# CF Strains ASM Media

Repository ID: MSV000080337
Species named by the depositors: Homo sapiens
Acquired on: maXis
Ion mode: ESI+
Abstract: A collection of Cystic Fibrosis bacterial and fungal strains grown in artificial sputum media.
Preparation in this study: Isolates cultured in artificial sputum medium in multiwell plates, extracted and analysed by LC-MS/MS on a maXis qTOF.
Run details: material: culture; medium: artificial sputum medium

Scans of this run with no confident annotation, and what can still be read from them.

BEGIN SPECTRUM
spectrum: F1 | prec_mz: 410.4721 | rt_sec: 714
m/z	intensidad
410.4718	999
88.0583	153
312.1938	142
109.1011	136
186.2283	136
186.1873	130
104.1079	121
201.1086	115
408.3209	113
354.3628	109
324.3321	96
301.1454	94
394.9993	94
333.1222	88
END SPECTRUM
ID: Best ion formula, uncertain: C28H60N+. This scan alone may not settle the call.

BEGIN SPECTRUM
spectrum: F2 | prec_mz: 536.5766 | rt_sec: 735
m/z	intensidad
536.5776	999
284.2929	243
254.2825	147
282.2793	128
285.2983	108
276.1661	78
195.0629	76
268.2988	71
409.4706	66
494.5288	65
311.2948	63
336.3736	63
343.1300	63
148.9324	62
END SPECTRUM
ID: Best ion formula, uncertain: C36H74NO+.

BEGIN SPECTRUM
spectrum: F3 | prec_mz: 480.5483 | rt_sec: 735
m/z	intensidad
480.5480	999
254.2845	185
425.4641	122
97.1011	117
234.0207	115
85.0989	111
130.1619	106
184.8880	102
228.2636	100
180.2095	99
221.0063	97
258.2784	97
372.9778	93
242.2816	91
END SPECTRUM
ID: Best ion formula, uncertain: C33H70N+. This scan alone may not settle the call.

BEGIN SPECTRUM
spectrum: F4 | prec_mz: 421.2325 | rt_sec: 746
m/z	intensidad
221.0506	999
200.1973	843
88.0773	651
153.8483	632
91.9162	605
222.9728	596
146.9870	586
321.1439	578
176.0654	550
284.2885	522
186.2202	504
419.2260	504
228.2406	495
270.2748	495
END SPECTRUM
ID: Best ion formula, uncertain: C18H39NaO7P+. This scan alone may not settle the call. Much of the strong signal is not assigned to this ion.

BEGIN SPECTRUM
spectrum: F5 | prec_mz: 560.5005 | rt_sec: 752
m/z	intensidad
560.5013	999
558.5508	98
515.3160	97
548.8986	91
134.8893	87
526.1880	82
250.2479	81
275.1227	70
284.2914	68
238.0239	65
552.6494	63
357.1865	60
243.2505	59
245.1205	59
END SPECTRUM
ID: The ion is C34H67NNaO3+. Another ion of the same compound would help confirm this.

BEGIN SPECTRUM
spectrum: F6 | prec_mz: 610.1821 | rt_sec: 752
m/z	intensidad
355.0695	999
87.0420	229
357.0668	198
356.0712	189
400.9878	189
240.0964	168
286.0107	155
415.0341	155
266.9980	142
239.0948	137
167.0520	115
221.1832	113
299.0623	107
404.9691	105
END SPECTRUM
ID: Reads as siloxane background ion. This scan alone may not settle the call.

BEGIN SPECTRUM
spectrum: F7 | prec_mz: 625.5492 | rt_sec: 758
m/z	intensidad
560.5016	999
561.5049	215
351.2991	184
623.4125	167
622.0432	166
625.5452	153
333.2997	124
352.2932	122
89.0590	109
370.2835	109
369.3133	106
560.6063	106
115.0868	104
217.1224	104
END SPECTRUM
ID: Best ion formula, uncertain: C37H73N2O5+. This scan alone may not settle the call.
Candidates for C37H72N2O5 [M+H]+, with the chance of each: CCCCCCCCCCCCCCCC(=O)OC(CCCCCCCC)CCCCCCC(=O)NC(CCCN)C(=O)O: 13% | CCCCCCCCCCCCCCCC(=O)OC(CCCCCCCCCCCCC)CC(=O)NC(CCCN)C(=O)O: 7% | something else: 80%
Assigned peaks: 625.5452 C37H73N2O5+ precursor | 560.5016 C36H66NO3+ (CH7NO2 lost) | 369.3133 C21H41N2O3+ | 351.2991 C21H39N2O2+ | 333.2997 C19H41O4+ | 217.1224 C14H17O2+ | 115.0868 C5H11N2O+

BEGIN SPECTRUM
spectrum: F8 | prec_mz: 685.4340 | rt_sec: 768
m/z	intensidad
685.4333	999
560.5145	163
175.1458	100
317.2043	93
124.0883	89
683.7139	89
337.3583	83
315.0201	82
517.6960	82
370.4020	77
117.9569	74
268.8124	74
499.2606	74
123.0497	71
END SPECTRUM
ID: The ion is C42H63NaO4P+. Another ion of the same compound would help confirm this.

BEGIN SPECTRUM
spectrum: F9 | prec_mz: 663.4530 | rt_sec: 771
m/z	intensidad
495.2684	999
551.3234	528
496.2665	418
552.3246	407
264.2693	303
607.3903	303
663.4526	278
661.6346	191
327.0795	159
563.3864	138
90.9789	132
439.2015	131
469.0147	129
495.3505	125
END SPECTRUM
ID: [M+H]+ of C42H63O4P; a weak lead is Tris(2,4-di-tert-butylphenyl)phosphate, CC(C)(C)c1ccc(OP(=O)(Oc2ccc(C(C)(C)C)cc2C(C)(C)C)Oc2ccc(C(C)(C)C)cc2C(C)(C)C)c(C(C)(C)C)c1 or something close to it.

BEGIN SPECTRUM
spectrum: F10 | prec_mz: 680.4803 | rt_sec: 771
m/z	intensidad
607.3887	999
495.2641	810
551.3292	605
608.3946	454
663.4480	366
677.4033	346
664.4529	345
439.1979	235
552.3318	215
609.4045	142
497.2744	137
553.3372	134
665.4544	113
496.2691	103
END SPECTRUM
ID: Best ion formula, uncertain: C42H67NO4P+. Likely class: Organic phosphoric acids and derivatives.
Assigned peaks: 664.4529 C41H63NO4P+ (CH4 lost) | 609.4045 C38H58O4P+ (C4H9N lost) | 607.3887 C38H56O4P+ (C4H11N lost) | 551.3292 C34H48O4P+ (C8H19N lost) | 495.2641 C30H40O4P+ (C12H27N lost)

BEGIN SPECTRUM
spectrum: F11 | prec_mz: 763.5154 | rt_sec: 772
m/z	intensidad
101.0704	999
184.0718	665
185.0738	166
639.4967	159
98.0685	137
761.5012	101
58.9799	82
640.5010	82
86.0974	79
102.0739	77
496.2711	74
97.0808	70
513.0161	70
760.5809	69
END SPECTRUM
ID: Low-mass fragments fit 101.0704 C4H9N2O+, 86.0974 C5H12N+.

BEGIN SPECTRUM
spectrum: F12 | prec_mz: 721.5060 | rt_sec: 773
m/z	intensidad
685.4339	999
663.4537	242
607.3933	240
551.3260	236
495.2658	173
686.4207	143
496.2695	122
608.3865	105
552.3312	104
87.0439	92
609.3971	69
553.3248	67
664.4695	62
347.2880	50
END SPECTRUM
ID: Best ion formula, uncertain: C44H70N2O4P+. Another ion of the same compound would help confirm this.

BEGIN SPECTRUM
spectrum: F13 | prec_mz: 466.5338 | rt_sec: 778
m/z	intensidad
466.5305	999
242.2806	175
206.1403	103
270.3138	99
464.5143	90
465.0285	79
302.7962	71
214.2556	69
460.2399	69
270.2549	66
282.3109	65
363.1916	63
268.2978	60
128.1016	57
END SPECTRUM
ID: The ion is C32H68N+. This scan alone may not settle the call.

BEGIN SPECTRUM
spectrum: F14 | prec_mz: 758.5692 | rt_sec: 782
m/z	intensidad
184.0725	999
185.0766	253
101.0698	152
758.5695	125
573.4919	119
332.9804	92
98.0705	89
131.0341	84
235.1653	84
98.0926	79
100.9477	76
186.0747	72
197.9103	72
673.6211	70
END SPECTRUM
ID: Ion C42H81NO8P+, likely [M+H]+ of C42H80NO8P; structure open. Likely class: Glycerophospholipids.
Assigned peaks: 758.5695 C42H81NO8P+ precursor | 184.0725 C5H15NO4P+ | 131.0341 C5H7O4+

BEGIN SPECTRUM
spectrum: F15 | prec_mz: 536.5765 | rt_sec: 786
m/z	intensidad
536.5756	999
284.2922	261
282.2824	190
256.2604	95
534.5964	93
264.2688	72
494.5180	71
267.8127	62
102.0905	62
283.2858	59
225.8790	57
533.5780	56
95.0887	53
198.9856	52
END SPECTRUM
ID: Best ion formula, uncertain: C36H74NO+.

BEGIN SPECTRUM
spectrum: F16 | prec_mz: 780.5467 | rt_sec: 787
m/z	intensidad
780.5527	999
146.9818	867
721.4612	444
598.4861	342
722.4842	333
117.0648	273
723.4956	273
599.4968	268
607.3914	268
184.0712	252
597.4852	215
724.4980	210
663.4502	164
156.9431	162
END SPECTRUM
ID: Likely the lipid PC 34:2 (C42H80NO8P, [M+Na]+). This scan alone may not settle the call.
Assigned peaks: 780.5527 C42H80NNaO8P+ precursor | 723.4956 C39H73NaO8P+ (C3H7N lost) | 146.9818 C2H5NaO4P+

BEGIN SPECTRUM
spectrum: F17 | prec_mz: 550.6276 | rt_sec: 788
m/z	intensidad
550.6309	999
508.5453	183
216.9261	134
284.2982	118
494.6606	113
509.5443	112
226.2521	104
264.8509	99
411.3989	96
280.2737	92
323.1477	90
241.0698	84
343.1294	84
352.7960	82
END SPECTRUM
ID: Best ion formula, uncertain: C38H80N+.

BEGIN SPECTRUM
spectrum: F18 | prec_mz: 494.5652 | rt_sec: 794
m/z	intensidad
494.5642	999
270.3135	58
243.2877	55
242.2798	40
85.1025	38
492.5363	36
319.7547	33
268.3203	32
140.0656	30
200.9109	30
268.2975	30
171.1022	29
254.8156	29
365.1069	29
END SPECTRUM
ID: Best ion formula, uncertain: C34H72N+.

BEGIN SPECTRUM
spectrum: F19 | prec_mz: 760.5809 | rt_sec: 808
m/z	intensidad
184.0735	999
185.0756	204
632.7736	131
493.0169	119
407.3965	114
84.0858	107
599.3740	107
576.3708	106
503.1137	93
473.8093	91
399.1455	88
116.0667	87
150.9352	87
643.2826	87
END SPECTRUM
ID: Likely the lipid PC 34:1 (C42H82NO8P, [M+H]+).
Assigned peaks: 576.3708 C29H55NO8P+ (C13H28 lost) | 184.0735 C5H15NO4P+
